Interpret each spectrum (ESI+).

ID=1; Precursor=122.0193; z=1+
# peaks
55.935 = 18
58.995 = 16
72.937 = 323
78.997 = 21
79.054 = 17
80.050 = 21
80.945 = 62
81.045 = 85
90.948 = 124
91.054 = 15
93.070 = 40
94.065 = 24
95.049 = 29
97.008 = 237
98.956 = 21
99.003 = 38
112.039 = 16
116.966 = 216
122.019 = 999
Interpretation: No formula scored well. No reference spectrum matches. RT 1.5 min.

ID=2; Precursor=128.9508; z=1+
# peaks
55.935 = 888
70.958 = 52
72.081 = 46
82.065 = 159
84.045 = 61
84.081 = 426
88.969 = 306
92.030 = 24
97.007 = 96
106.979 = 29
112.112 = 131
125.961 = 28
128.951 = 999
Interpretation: Reads as inorganic or metal-containing ion. Confidence 0.80. RT 1.4 min.

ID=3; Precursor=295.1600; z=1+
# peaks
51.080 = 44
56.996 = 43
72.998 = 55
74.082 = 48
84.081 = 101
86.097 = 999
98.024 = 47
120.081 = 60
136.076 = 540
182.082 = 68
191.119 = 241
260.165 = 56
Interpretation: By mass alone: 120.081 C8H10N+, 86.097 C5H12N+, 84.081 C5H10N+. No formula scored well. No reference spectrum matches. RT 1.4 min.

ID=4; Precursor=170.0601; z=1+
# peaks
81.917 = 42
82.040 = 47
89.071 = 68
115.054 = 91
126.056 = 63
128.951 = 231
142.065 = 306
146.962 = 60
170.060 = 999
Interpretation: [M+H-H2O]+ of C11H9NO2; a weak lead is Indoleacrylic acid, O=C(O)C=Cc1c[nH]c2ccccc12 or something close to it. RT 1.5 min.

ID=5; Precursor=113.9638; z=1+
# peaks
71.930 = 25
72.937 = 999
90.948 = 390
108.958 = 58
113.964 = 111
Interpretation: Probably not a sample metabolite as such: iron adduct ion, FeC2H4NO+. Confidence 0.97. RT 1.4 min.

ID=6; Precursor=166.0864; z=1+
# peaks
61.024 = 21
103.054 = 35
110.060 = 27
120.081 = 999 C8H10N+ loss of CH2O2
142.967 = 119
154.949 = 26
166.086 = 104 precursor
Interpretation: [M+H]+ of C9H11NO2; a weak lead is Phenylalanine, NC(Cc1ccccc1)C(=O)O or something close to it. Confidence 0.57. RT 1.5 min.
Chance of each structure for C9H11NO2 [M+H]+: Phenylalanine, NC(Cc1ccccc1)C(=O)O, p=45% | none of these, p=55%

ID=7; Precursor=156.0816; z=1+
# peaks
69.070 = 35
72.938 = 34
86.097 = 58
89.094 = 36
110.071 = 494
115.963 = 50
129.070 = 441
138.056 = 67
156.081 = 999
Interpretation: Tentative composition C11H10N+. RT 1.4 min.

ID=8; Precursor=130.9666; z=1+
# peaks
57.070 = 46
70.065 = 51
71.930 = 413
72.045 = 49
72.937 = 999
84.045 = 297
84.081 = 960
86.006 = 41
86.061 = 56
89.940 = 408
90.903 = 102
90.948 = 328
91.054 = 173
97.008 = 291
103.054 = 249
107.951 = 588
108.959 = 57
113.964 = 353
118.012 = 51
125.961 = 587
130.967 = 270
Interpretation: Reads as inorganic or metal-containing ion. Confidence 0.80. RT 1.4 min.

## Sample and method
Organism or sample type: Mus musculus
Acquired on: Q Exactive
Preparation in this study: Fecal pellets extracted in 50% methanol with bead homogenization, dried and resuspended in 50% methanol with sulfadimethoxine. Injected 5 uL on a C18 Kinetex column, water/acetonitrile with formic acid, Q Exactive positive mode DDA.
Sample: method: C18 reverse phase, positive mode, Q Exactive; latitude and longitude as deposited: 40.10 N, 107.25 W; material: feces; treatment: heat-killed Mycobacterium vaccae immunization (vs vehicle); time: day -1; social defeat: SD; strain: C57BL/6N; setting: normal light:dark cycle
Study: ONR Primary - Stool
Tags: GNPS, stool, sleep, metabolomics
Repository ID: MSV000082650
